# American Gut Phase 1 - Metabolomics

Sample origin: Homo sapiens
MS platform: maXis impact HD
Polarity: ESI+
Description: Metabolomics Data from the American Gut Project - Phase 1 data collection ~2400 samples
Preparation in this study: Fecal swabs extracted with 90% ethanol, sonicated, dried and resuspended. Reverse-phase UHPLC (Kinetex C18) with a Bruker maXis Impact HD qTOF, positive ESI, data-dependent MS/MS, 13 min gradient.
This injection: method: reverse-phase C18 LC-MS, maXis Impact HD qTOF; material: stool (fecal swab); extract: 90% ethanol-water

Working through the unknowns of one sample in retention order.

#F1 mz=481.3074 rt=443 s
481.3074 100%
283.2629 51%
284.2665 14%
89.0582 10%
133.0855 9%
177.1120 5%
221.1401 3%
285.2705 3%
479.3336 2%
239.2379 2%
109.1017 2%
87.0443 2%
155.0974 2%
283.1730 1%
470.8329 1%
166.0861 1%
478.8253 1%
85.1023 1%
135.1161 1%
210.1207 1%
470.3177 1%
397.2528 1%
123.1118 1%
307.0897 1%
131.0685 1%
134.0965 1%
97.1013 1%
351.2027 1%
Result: Tentative composition C29H46KO3+. Another ion of the same compound would help confirm this. (p = 0.61).
Fragment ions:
  283.2629 = C18H35O2+ loss of C11H11KO
  481.3074 = C29H46KO3+ (precursor)

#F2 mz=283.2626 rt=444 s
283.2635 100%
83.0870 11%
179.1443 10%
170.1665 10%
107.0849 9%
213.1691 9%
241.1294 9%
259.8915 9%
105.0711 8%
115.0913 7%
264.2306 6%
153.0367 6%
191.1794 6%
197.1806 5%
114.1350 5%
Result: The ion is C18H35O2+. A better scan would help confirm this.

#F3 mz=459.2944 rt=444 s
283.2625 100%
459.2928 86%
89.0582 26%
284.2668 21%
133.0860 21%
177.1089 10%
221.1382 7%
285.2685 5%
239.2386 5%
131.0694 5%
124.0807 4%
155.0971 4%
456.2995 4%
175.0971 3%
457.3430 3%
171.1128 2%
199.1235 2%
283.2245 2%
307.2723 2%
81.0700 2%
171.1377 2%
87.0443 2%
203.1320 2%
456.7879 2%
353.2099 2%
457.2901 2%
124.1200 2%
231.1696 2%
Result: Tentative composition C24H43O8+. A better scan would help confirm this. (p = 0.78).
Fragment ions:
  131.0694 = C6H11O3+
  133.0860 = C6H13O3+
  221.1382 = C10H21O5+
  283.2625 = C18H35O2+ loss of C6H8O6

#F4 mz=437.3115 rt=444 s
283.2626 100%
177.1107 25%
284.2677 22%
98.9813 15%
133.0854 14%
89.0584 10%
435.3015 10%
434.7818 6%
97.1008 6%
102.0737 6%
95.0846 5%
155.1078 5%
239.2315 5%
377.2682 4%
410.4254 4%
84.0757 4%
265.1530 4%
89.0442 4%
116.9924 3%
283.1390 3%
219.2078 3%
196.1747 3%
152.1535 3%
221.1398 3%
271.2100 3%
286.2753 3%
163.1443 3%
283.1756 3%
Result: Tentative composition C22H45O8+. A better scan would help confirm this. (p = 0.77).
Fragment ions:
  89.0584 = C4H9O2+
  95.0846 = C7H11+
  97.1008 = C7H13+
  133.0854 = C6H13O3+
  283.2626 = C18H35O2+ loss of C4H10O6

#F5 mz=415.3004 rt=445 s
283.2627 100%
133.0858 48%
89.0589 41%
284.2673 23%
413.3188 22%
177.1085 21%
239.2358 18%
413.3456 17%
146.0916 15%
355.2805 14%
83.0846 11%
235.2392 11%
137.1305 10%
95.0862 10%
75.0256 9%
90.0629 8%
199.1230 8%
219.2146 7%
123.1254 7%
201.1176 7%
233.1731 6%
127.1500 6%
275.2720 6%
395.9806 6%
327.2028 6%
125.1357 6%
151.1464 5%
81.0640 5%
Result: Low-mass fragments fit 133.0858 C6H13O3+, 89.0589 C4H9O2+, 83.0846 C6H11+.

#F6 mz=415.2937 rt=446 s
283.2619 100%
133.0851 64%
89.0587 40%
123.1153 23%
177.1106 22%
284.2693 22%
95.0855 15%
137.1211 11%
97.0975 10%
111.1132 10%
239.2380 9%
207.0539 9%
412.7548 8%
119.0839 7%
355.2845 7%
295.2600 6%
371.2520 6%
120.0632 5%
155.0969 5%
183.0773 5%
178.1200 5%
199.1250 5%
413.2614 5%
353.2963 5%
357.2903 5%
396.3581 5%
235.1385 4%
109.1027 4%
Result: Low-mass fragments fit 123.1153 C9H15+, 95.0855 C7H11+, 89.0587 C4H9O2+.

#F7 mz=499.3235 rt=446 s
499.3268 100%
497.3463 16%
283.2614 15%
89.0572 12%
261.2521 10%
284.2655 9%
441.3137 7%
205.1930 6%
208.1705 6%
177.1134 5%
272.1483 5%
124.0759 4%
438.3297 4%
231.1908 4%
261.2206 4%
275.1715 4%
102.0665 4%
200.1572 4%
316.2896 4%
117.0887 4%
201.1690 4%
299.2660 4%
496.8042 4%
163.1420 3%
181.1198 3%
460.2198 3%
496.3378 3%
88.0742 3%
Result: Low-mass fragments fit 124.0759 C7H10NO+, 88.0742 C4H10NO+.

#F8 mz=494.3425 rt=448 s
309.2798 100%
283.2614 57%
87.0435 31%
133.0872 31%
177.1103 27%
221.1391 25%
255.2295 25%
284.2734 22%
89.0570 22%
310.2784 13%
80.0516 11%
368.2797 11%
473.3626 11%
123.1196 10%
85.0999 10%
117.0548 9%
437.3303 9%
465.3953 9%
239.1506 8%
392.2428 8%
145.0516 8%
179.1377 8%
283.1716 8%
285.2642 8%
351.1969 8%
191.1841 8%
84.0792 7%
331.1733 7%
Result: Tentative composition C26H49NNaO6+. A better scan would help confirm this. (p = 0.76).
Fragment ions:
  85.0999 = C6H13+
  87.0435 = C4H7O2+
  117.0548 = C5H9O3+
  255.2295 = C16H31O2+
  283.2614 = C18H35O2+
  368.2797 = C21H38NO4+ loss of C5H11NaO2
